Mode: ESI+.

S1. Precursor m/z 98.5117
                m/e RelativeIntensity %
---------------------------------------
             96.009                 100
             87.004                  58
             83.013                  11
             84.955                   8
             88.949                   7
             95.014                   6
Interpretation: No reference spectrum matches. Formula: undetermined. Retention 781 s.

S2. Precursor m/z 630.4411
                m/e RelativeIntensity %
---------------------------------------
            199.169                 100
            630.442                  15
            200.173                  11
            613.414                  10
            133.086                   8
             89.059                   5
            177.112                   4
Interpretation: [M+NH4]+ of C30H60O12, probably CCCCCCCCCC(=O)OCCOCCOCCOCCOCCOCCOCCOCCOCCOCCO. Estimated probability 0.75. Retention 229 s.
Peak formulas, by exact mass: 630.442 precursor; 613.414 C30H61O12+ (NH3 lost); 199.169 C12H23O2+ (*CCOC(=O)CCCCCCCCC); 177.112 C8H17O4+ (*CCOCCOCCOCCO); 133.086 C6H13O3+ (*CCOCCOCCO); 89.059 C4H9O2+ (*CCOCCO)
Structure candidates for C30H60O12 [M+NH4]+, most likely first: CCCCCCCCCC(=O)OCCOCCOCCOCCOCCOCCOCCOCCOCCOCCO, p=0.75; something else, p=0.25

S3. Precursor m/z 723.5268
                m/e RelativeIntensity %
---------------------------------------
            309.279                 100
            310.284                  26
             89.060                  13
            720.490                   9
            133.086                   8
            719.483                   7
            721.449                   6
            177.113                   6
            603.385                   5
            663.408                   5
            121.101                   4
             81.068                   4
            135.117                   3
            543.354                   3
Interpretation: Ion C38H75O12+, likely [M+H]+ of C38H74O12; structure open. This scan alone may not settle the call. Estimated probability 0.91. Retention 347 s.
Peak formulas, by exact mass: 309.279 C20H37O2+; 177.113 C8H17O4+; 133.086 C6H13O3+; 89.060 C4H9O2+
Structure candidates for C38H74O12 [M+H]+, most likely first: CCCCCCCCC=CCCCCCCCC(=O)OCCOCCOCCOCCOCCOCCOCCOCCOCCOCCO (in silico), p=0.17; something else, p=0.83

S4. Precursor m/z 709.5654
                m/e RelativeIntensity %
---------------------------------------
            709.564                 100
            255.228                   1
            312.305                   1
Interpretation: Tentative composition C42H77O8+. This scan alone may not settle the call. Retention 564 s.

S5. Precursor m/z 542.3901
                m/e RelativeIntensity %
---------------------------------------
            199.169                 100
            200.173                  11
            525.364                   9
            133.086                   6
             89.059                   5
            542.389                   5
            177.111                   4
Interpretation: [M+NH4]+ of C26H52O10, probably CCCCCCCCCC(=O)OCCOCCOCCOCCOCCOCCOCCOCCO. Estimated probability 0.71. Retention 232 s.
Peak formulas, by exact mass: 542.389 precursor; 525.364 C26H53O10+ (NH3 lost); 199.169 C12H23O2+ (*CCOC(=O)CCCCCCCCC); 133.086 C6H13O3+ (*CCOCCOCCO); 89.059 C4H9O2+ (*CCOCCO)
Structure candidates for C26H52O10 [M+NH4]+, most likely first: CCCCCCCCCC(=O)OCCOCCOCCOCCOCCOCCOCCOCCO, p=0.71; something else, p=0.29

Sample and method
Species: Homo sapiens
Acquired on: maXis
Study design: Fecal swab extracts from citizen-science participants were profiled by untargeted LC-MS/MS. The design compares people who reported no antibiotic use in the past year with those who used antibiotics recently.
Material: feces (swab extract)
Method: RP C18 LC-MS/MS positive, maXis qTOF
Extract: 90% ethanol
Project: AMG 500 antibiotics 09222016
MassIVE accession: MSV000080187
